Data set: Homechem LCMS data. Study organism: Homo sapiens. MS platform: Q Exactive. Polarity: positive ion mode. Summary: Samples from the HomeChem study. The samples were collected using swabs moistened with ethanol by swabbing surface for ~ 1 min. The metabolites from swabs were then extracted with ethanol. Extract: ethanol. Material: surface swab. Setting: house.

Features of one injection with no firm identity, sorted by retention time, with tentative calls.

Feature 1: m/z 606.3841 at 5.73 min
Large (33-100%): [227.1281 [C12H19O4+] / 189.1123 [C9H17O4+] / 125.0963 [C8H13O+] / 107.0857 [C8H11+] / 97.1015 [C7H13+] / 83.0858 [C6H11+]]
Medium (8-33%): [606.3821 [C30H56NO11+ (precursor)] / 429.2488 [C22H37O8+] / 355.2115 [C19H31O6+] / 245.1391 [C12H21O5+] / 217.1426 / 175.0973 [C8H15O4+] / 171.1018 [C9H15O3+] / 139.0756 [C8H11O2+] / 135.0805 [C9H11O+] / 129.0545 [C6H9O3+] / 111.0806 [C7H11O+] / 111.0441 [C6H7O2+]]
Call: Ion C30H56NO11+, likely [M+NH4]+ of C30H52O11; structure open. This scan alone may not settle the call.

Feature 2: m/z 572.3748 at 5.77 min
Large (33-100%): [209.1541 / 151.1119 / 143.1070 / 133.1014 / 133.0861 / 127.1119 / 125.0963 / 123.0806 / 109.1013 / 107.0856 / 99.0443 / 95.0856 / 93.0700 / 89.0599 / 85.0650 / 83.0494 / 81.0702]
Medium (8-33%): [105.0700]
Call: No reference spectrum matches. No confident formula. Low-mass fragments fit 151.1119 C10H15O+, 143.1070 C8H15O2+, 133.1014 C10H13+, 133.0861 C6H13O3+, 127.1119 C8H15O+, 125.0963 C8H13O+, 123.0806 C8H11O+, 109.1013 C8H13+, 107.0856 C8H11+, 105.0700 C8H9+, 99.0443 C5H7O2+, 95.0856 C7H11+, 93.0700 C7H9+, 89.0599 C4H9O2+, 85.0650 C5H9O+, 83.0494 C5H7O+, 81.0702 C6H9+. Commonly read as 133.0861 (polyethylene glycol unit), 89.0599 (polyethylene glycol unit), though other structures fit.

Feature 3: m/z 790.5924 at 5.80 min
Large (33-100%): [117.0912 [C6H13O2+]]
Medium (8-33%): [233.1756 [C12H25O4+] / 227.1281 [C12H19O4+] / 175.1332 [C9H19O3+] / 125.0963 [C8H13O+] / 115.0756 [C6H11O2+] / 87.0443 [C4H7O2+]]
Small (0-8%): [213.1121 [C11H17O4+] / 189.1124 [C9H17O4+] / 133.1010 [C10H13+] / 107.0856 [C8H11+] / 101.0963 [C6H13O+] / 99.0807 [C6H11O+] / 97.1012 [C7H13+] / 97.0648 [C6H9O+] / 95.0856 [C7H11+] / 93.0701 [C7H9+] / 81.0704 [C6H9+]]
Call: Tentatively CC(O)COC(C)COC(C)COC(C)COC(C)COC(C)COC(C)COC(C)COC(C)COC(C)COC(C)COC(C)COC(C)CO (C39H80O14, [M+NH4]+). Class: Organooxygen compounds. This scan alone may not settle the call.
Structure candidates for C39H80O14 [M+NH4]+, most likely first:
CC(O)COC(C)COC(C)COC(C)COC(C)COC(C)COC(C)COC(C)COC(C)COC(C)COC(C)COC(C)COC(C)CO, p=0.65
not listed, p=0.35

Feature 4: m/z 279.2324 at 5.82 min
Large (33-100%): [279.2324 [C18H31O2+ (precursor)] / 109.1014 [C8H13+] / 95.0857 [C7H11+] / 81.0702 [C6H9+]]
Medium (8-33%): [173.1327 / 151.1120 [C10H15O+] / 149.1328 [C11H17+] / 149.0963 [C10H13O+] / 145.1014 [C11H13+] / 137.1329 [C10H17+] / 135.1170 [C10H15+] / 133.1014 [C10H13+] / 123.1169 [C9H15+] / 121.1013 [C9H13+] / 109.0650 [C7H9O+] / 107.0857 [C8H11+] / 93.0701 [C7H9+] / 79.0545 [C6H7+]]
Call: Probably FA 18:3, C18H30O2, as [M+H]+.

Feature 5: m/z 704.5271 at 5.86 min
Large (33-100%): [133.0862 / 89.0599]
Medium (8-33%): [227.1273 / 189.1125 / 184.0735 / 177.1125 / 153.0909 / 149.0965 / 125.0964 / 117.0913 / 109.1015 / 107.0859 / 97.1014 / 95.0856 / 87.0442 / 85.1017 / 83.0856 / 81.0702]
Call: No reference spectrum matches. No confident formula. Low-mass fragments fit 149.0965 C10H13O+, 133.0862 C6H13O3+, 125.0964 C8H13O+, 117.0913 C6H13O2+, 109.1015 C8H13+, 107.0859 C8H11+, 97.1014 C7H13+, 95.0856 C7H11+, 89.0599 C4H9O2+, 87.0442 C4H7O2+, 85.1017 C6H13+, 83.0856 C6H11+, 81.0702 C6H9+. Commonly read as 133.0862 (polyethylene glycol unit), 89.0599 (polyethylene glycol unit), though other structures fit.

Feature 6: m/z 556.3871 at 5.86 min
Large (33-100%): [227.2009 [C14H27O2+] / 151.1118 [C10H15O+] / 127.1118 [C8H15O+] / 125.0963 [C8H13O+] / 123.0804 [C8H11O+] / 109.1015 [C8H13+] / 109.0649 [C7H9O+] / 107.0857 [C8H11+] / 95.0857 [C7H11+] / 95.0494 [C6H7O+] / 93.0701 [C7H9+] / 91.0545 [C7H7+] / 81.0701 [C6H9+]]
Medium (8-33%): [143.1071 [C8H15O2+] / 133.1009 [C10H13+] / 119.0853 [C9H11+] / 89.0599 / 83.0494 [C5H7O+]]
Call: Ion C30H54NO8+, likely [M+NH4]+ of C30H50O8; structure open. This ion alone may not settle the call.

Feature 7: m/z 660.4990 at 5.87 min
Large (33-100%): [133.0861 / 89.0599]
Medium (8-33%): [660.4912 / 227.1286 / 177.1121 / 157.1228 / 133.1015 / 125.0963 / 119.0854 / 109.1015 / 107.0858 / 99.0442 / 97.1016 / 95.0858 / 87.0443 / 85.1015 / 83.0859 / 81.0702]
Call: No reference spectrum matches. No confident formula. Low-mass fragments fit 157.1228 C9H17O2+, 133.1015 C10H13+, 133.0861 C6H13O3+, 125.0963 C8H13O+, 119.0854 C9H11+, 109.1015 C8H13+, 107.0858 C8H11+, 99.0442 C5H7O2+, 97.1016 C7H13+, 95.0858 C7H11+, 89.0599 C4H9O2+, 87.0443 C4H7O2+, 85.1015 C6H13+, 83.0859 C6H11+, 81.0702 C6H9+. Commonly read as 133.0861 (polyethylene glycol unit), 89.0599 (polyethylene glycol unit), though other structures fit.

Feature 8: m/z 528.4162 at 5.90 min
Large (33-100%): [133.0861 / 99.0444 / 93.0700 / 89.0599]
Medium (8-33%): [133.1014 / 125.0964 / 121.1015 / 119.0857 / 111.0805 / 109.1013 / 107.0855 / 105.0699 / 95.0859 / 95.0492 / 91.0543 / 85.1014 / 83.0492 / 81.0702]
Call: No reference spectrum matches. No confident formula. Low-mass fragments fit 133.1014 C10H13+, 133.0861 C6H13O3+, 125.0964 C8H13O+, 121.1015 C9H13+, 119.0857 C9H11+, 111.0805 C7H11O+, 109.1013 C8H13+, 107.0855 C8H11+, 105.0699 C8H9+, 99.0444 C5H7O2+, 95.0859 C7H11+, 95.0492 C6H7O+, 93.0700 C7H9+, 91.0543 C7H7+, 89.0599 C4H9O2+, 85.1014 C6H13+, 83.0492 C5H7O+, 81.0702 C6H9+. Commonly read as 133.0861 (polyethylene glycol unit), 91.0543 (benzyl or tropylium), 89.0599 (polyethylene glycol unit), though other structures fit.
